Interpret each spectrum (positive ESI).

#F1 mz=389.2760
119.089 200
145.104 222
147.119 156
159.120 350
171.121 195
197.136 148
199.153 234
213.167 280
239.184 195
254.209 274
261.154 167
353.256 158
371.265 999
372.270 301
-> Mass differences fit H2O to 371.265, 2 H2O to 353.256. RT = 5.1 min

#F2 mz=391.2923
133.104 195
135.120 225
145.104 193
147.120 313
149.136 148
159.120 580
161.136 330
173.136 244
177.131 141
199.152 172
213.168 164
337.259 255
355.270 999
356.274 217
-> Mass differences fit 2 H2O to 355.270, 3 H2O to 337.259. RT = 5.3 min

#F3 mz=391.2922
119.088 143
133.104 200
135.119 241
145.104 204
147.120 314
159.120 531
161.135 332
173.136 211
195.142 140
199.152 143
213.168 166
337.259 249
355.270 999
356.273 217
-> Mass differences fit 2 H2O to 355.270, 3 H2O to 337.259. RT = 5.3 min

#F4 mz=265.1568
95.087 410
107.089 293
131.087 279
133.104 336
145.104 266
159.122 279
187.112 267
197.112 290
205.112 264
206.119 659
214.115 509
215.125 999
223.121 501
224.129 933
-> Ion formula probably C19H21O+. This spectrum alone may not be enough to confirm it. Much of the strong signal is not assigned to this ion. RT = 5.4 min

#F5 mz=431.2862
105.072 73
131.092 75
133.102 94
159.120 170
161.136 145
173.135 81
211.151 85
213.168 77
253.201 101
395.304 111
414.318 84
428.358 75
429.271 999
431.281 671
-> By mass alone: 133.102 C10H13+. RT = 5.6 min

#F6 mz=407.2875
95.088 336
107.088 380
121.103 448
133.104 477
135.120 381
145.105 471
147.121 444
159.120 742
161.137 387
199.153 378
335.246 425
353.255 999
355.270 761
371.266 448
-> Mass differences fit 2 H2O to 371.266, 3 H2O to 353.255. RT = 5.6 min

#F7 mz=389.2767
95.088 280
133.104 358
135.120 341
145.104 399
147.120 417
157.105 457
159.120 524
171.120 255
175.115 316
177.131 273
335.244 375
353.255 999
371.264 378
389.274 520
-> Mass differences fit 2 H2O to 353.255, 3 H2O to 335.244. RT = 5.6 min

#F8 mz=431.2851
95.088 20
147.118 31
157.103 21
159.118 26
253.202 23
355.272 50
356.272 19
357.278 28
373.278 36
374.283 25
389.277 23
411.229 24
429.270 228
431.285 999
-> By mass alone: 159.118 C12H15+, 147.118 C11H15+. RT = 5.7 min

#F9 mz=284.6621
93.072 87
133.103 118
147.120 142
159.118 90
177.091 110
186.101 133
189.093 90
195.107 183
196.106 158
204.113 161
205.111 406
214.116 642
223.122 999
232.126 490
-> Unassigned. RT = 5.7 min

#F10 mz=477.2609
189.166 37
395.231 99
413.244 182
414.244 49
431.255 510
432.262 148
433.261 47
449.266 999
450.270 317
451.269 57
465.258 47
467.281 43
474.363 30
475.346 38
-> Mass differences fit CO to 449.266, CH2O2 to 431.255, CH2O2 + H2O to 413.244. RT = 5.8 min

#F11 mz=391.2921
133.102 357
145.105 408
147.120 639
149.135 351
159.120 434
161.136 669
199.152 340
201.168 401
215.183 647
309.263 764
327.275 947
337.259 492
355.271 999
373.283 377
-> Mass differences fit H2O to 373.283, 2 H2O to 355.271, 3 H2O to 337.259, CH2O2 + H2O to 327.275. By mass alone: 133.102 C10H13+. RT = 5.9 min

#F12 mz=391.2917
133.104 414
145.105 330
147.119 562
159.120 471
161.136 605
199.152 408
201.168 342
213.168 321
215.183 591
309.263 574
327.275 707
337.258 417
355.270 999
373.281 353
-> Mass differences fit H2O to 373.281, 2 H2O to 355.270, CH2O2 + H2O to 327.275. RT = 5.9 min

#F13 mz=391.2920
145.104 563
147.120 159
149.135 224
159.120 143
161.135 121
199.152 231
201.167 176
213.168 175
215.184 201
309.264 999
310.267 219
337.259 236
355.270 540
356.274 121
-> Mass differences fit 2 H2O to 355.270, 3 H2O to 337.259. RT = 6.1 min

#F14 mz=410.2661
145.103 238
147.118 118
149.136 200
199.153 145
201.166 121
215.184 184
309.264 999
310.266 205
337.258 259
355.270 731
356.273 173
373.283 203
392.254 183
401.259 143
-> Mass differences fit H2O to 392.254. By mass alone: 147.118 C11H15+. RT = 6.1 min

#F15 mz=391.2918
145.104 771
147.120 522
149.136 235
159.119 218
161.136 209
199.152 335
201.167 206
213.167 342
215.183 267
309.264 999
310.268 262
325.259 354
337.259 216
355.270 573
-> Mass differences fit 2 H2O to 355.270, 3 H2O to 337.259. RT = 6.2 min

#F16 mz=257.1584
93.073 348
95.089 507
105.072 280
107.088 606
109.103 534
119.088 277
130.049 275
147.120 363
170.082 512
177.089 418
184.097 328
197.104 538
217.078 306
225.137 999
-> No confident match or formula. RT = 6.5 min

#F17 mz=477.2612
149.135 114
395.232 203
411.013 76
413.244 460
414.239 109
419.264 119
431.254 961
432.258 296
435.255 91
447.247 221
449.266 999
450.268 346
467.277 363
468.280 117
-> Mass differences fit CO to 449.266, CH2O2 + H2O to 413.244. RT = 6.6 min

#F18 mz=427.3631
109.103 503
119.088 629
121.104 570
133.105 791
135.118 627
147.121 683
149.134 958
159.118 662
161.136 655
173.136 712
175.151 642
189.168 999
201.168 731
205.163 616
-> By mass alone: 159.118 C12H15+, 135.118 C10H15+. RT = 7.0 min

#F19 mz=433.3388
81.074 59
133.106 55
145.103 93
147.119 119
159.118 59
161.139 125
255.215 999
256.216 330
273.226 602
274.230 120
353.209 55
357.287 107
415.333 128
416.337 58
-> By mass alone: 161.139 C6H17N4O+, 159.118 C12H15+. RT = 7.5 min

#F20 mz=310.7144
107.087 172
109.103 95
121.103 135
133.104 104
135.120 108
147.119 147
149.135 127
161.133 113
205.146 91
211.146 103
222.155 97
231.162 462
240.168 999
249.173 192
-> By mass alone: 107.087 C8H11+. RT = 7.6 min

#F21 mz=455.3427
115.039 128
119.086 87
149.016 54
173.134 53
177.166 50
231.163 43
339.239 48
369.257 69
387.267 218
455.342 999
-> By mass alone: 173.134 C13H17+, 119.086 C9H11+, 115.039 C5H7O3+. RT = 7.7 min

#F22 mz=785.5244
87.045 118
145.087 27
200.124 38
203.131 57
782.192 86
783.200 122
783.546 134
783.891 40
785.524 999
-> By mass alone: 145.087 C7H13O3+, 87.045 C4H7O2+. RT = 10.3 min

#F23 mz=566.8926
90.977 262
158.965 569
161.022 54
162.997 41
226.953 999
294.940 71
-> Likely inorganic or metal-containing ion. RT = 11.7 min

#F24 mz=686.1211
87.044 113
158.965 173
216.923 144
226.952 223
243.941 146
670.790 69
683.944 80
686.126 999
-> Likely inorganic or metal-containing ion. RT = 11.8 min

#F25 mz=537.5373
90.978 54
129.990 57
162.998 80
226.950 30
281.296 151 C18H37N2+
282.281 999 C18H36NO+
283.282 185
299.306 242 C18H39N2O+
300.311 66
537.536 49 C34H69N2O2+ precursor
-> Tentatively N-[2-(hexadecanoylamino)ethyl]hexadecanamide, CCCCCCCCCCCCCCCC(=O)NCCNC(=O)CCCCCCCCCCCCCCC or a related isomer (C34H68N2O2, [M+H]+). Likely class: Fatty Acyls. RT = 11.8 min.
Chance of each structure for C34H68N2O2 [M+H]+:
- 68% N-[2-(hexadecanoylamino)ethyl]hexadecanamide, CCCCCCCCCCCCCCCC(=O)NCCNC(=O)CCCCCCCCCCCCCCC
- 32% not listed

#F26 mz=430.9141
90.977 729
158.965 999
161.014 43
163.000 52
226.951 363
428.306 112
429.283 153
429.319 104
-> Probably not a sample metabolite as such: salt cluster ion, C6H6O12Na7+. RT = 11.9 min

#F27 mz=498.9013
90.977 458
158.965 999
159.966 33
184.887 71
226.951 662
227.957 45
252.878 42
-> Probably not a sample metabolite as such: salt cluster ion, C7H3O10F6Na6+. RT = 12.3 min

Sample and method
Sample origin: Mus musculus
Mass spectrometer: maXis
Preparation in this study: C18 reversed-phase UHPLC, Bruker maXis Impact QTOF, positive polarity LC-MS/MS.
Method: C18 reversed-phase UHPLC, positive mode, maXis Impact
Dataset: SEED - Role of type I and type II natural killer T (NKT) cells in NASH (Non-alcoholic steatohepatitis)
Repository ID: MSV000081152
